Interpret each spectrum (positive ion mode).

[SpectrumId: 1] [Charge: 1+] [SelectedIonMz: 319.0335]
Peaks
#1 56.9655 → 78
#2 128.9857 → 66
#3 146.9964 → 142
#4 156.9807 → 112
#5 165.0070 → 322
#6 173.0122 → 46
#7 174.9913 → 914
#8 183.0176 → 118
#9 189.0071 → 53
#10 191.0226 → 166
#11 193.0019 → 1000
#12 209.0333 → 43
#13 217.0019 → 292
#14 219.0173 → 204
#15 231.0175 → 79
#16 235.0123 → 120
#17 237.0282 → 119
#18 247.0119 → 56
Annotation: Likely metal adduct ion. Observed at 18 s.

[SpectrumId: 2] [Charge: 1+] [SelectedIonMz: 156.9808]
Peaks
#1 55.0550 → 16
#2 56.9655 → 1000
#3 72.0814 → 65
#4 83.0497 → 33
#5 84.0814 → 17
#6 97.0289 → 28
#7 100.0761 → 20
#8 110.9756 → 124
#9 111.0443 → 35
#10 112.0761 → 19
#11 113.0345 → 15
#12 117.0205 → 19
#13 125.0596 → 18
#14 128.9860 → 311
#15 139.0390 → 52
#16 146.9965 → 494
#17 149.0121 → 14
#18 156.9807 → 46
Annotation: Losses from the precursor: CO to 128.9860, CH2O2 to 110.9756. Observed at 18 s.

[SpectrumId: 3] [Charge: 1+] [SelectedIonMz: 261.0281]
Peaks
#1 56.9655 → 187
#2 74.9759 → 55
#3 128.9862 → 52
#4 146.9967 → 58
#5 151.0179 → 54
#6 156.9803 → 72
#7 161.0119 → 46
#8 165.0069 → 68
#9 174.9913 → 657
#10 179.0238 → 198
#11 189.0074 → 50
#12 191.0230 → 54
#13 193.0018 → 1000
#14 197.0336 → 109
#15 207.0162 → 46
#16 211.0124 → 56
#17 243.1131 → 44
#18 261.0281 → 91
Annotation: Likely metal adduct ion. Observed at 19 s.

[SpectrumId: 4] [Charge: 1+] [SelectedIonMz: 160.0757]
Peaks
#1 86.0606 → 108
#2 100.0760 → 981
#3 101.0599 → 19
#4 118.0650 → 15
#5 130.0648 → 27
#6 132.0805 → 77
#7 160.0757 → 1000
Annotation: Composition C10H10NO+; not identified further. Observed at 27 s.

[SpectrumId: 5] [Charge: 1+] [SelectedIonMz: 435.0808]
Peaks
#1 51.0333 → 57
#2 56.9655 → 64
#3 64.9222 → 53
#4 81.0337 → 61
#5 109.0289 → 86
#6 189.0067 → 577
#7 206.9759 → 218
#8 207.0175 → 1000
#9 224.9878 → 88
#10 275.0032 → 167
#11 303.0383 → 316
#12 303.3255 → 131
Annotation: Likely metal adduct ion. Observed at 30 s.

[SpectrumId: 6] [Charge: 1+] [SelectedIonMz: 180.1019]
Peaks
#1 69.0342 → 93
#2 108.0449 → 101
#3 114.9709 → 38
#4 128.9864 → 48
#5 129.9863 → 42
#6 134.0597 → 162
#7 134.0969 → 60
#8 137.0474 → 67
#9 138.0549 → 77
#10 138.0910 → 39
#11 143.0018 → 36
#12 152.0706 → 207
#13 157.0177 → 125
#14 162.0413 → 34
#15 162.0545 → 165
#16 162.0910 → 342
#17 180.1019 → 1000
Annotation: Ion C10H14NO2+, likely [M+H]+ of C10H13NO2; structure open. Observed at 30 s.
Peak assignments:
180.1019: C10H14NO2+ (precursor)
162.0910: C10H12NO+ (loss of H2O)
152.0706: C8H10NO2+ (loss of C2H4)
138.0910: C8H12NO+ (loss of C2H2O)
138.0549: C7H8NO2+ (loss of C3H6)
137.0474: C7H7NO2+•
134.0969: C9H12N+ (loss of CH2O2)
134.0597: C8H8NO+ (loss of C2H6O)
108.0449: C6H6NO+ (loss of C4H8O)
69.0342: C4H5O+

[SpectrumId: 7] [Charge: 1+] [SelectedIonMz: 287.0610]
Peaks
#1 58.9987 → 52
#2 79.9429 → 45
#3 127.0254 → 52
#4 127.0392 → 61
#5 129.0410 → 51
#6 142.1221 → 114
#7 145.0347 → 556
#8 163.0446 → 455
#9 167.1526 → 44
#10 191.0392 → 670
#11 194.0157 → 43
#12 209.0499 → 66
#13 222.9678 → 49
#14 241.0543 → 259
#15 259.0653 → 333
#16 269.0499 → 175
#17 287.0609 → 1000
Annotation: Losses from the precursor: H2O to 269.0499. Observed at 31 s.

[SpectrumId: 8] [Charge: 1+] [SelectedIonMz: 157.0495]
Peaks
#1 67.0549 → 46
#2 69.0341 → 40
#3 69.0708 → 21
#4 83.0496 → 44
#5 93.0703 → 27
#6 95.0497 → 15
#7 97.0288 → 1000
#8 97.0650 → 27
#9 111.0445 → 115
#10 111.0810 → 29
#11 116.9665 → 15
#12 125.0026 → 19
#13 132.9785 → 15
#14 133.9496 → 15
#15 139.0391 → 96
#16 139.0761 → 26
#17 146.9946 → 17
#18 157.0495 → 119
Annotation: Ion C7H9O4+, likely [M+H]+ of C7H8O4; structure open. Observed at 36 s.
Peak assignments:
157.0495: C7H9O4+ (precursor)
139.0391: C7H7O3+ (loss of H2O)
111.0445: C6H7O2+ (loss of CH2O2)
97.0288: C5H5O2+ (loss of C2H4O2)
83.0496: C5H7O+ (loss of C2H2O3)
69.0341: C4H5O+ (loss of C3H4O3)
67.0549: C5H7+ (loss of C2H2O4)

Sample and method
The study covers: Botrytis cinerea, Bacillus subtilis
MS platform: Q Exactive HF
Method: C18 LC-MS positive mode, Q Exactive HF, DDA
Project: Botrytis-Bacillus - Interaction
Keywords: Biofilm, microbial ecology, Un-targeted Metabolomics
